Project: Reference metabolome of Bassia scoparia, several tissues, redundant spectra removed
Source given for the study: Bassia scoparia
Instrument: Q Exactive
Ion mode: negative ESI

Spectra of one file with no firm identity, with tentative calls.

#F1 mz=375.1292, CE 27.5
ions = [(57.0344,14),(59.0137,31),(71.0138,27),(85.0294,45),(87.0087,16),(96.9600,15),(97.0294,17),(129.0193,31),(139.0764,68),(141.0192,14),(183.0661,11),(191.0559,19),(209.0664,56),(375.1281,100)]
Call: By mass alone: 97.0294 C5H5O2-, 87.0087 C3H3O3-, 85.0294 C4H5O2-, 71.0138 C3H3O2-, 59.0137 C2H3O2-, 57.0344 C3H5O-.

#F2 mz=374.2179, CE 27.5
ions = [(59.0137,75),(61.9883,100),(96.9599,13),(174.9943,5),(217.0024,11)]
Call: By mass alone: 59.0137 C2H3O2-. Formula candidates: C18H32NO7-, score 0.51.

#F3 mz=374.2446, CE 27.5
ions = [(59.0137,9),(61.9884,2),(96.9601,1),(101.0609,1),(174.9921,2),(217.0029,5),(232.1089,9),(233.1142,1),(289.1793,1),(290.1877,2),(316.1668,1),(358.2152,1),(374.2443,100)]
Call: Tentative composition C21H32N3O3-. Likely class: Benzene and substituted derivatives.
Peak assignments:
  374.2443 = precursor
  358.2152 = C20H28N3O3-
  316.1668 = C17H22N3O3-
  290.1877 = C16H24N3O2-
  289.1793 = C16H23N3O2-•
  232.1089 = C12H14N3O2-
  101.0609 = C5H9O2-
  59.0137 = C2H3O2-

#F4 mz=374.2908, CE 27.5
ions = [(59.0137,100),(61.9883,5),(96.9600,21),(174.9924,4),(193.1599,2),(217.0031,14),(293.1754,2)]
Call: By mass alone: 59.0137 C2H3O2-. Formula candidates: C20H40NO5-, score 0.77.

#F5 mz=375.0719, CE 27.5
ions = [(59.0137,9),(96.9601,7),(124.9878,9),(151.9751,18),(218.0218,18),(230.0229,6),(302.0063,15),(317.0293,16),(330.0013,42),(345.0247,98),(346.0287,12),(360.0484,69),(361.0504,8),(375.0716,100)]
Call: Composition C18H15O9-; not identified further.

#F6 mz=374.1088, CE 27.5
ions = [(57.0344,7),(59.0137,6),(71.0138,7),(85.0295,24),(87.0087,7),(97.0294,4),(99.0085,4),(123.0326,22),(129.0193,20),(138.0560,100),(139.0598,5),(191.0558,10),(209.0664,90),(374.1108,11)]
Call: Tentative composition C15H20NO10-.
Peak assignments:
  374.1108 = precursor
  209.0664 = C7H13O7-
  191.0558 = C7H11O6-
  138.0560 = C7H8NO2-
  129.0193 = C5H5O4-
  123.0326 = C6H5NO2-•
  99.0085 = C4H3O3-
  97.0294 = C5H5O2-
  87.0087 = C3H3O3-
  85.0295 = C4H5O2-
  71.0138 = C3H3O2-
  59.0137 = C2H3O2-
  57.0344 = C3H5O-

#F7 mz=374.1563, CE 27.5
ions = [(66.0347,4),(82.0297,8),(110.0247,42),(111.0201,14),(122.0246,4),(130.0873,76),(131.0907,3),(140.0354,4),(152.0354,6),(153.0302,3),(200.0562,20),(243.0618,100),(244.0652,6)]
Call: Tentative composition C15H24N3O8-.
Peak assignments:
  243.0618 = C9H11N2O6-
  200.0562 = C8H10NO5-
  152.0354 = C7H6NO3-
  140.0354 = C6H6NO3-
  130.0873 = C6H12NO2-
  111.0201 = C4H3N2O2-
  110.0247 = C5H4NO2-
  82.0297 = C4H4NO-

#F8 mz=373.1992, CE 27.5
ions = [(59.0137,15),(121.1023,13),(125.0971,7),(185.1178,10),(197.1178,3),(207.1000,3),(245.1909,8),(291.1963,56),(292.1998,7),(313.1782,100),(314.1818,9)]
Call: Mass differences fit C2H4O2 to 313.1782. By mass alone: 125.0971 C8H13O-, 121.1023 C9H13-, 59.0137 C2H3O2-.

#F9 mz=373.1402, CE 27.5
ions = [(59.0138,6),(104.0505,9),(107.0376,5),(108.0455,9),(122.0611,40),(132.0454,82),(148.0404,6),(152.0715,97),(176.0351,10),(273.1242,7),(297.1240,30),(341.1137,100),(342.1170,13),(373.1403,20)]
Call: C19H21N2O6-; most likely C19H22N2O6 as [M-H]-. No structure assigned.
Peak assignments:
  373.1403 = precursor
  273.1242 = C15H17N2O3-
  176.0351 = C9H6NO3-
  152.0715 = C8H10NO2-
  148.0404 = C8H6NO2-
  132.0454 = C8H6NO-
  122.0611 = C7H8NO-
  108.0455 = C6H6NO-
  104.0505 = C7H6N-
  59.0138 = C2H3O2-

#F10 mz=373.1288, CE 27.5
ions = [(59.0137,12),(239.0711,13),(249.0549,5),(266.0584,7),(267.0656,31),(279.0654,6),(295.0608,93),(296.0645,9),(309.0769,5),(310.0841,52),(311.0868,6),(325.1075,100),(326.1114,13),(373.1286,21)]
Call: C20H21O7-; most likely C20H22O7 as [M-H]-. No structure assigned.

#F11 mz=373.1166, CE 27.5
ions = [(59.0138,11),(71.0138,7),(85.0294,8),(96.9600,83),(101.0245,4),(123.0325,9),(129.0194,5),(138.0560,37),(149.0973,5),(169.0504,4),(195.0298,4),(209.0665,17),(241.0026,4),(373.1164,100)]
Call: By mass alone: 149.0973 C10H13O-, 138.0560 C7H8NO2-, 129.0194 C5H5O4-, 85.0294 C4H5O2-, 71.0138 C3H3O2-, 59.0138 C2H3O2-.

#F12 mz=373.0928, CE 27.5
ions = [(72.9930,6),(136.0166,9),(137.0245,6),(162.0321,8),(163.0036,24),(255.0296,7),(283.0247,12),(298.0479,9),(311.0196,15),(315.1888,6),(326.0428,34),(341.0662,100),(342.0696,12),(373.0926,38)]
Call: C19H17O8-; most likely C19H18O8 as [M-H]-. No structure assigned.

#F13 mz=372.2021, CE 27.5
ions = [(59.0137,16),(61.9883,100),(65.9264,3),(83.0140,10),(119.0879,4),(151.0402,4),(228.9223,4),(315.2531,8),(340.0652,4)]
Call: Formula candidates: C18H30NO7-, score 0.54. Under C18H30NO7-: peaks explained: 151.0402 C8H7O3-, 83.0140 C4H3O2-, 59.0137 C2H3O2-.

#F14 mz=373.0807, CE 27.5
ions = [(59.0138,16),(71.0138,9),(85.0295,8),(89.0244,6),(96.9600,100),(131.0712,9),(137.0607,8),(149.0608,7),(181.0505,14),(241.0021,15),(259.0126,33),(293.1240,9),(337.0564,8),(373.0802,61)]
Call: Tentative composition C12H21O11S-.
Peak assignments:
  373.0802 = precursor
  293.1240 = C12H21O8-
  259.0126 = C6H11O9S-
  241.0021 = C6H9O8S-
  181.0505 = C9H9O4-
  149.0608 = C9H9O2-
  137.0607 = C8H9O2-
  131.0712 = C6H11O3-
  96.9600 = HO4S-
  89.0244 = C3H5O3-
  85.0295 = C4H5O2-
  71.0138 = C3H3O2-
  59.0138 = C2H3O2-

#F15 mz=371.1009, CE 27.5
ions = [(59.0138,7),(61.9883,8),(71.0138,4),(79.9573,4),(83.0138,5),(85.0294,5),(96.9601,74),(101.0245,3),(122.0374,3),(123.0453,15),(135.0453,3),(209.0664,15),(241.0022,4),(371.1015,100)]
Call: By mass alone: 123.0453 C7H7O2-, 85.0294 C4H5O2-, 83.0138 C4H3O2-, 71.0138 C3H3O2-, 59.0138 C2H3O2-. Formula candidates: C13H23O10S-, score 0.11.
